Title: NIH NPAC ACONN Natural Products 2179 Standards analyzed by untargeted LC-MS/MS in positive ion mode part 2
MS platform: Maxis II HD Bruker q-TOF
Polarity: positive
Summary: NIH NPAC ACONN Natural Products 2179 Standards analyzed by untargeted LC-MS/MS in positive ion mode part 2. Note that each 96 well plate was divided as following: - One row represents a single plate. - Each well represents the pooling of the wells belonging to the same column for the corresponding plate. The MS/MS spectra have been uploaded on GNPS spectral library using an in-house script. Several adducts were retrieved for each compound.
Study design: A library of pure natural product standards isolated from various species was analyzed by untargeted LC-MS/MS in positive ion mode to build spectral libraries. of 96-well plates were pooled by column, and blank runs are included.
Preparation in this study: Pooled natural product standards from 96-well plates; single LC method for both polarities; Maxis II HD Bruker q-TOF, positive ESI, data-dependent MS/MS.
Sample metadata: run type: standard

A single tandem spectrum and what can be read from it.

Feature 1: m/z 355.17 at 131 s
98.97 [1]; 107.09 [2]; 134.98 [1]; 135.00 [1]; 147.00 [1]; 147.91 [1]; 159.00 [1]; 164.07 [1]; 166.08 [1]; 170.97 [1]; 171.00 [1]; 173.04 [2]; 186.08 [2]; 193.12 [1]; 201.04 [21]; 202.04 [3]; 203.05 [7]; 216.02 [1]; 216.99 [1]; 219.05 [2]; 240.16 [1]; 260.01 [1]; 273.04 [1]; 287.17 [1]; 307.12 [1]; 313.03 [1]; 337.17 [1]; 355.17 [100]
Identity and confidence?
Best ion formula, uncertain: C16H28NaO7+. This scan alone may not settle the call.
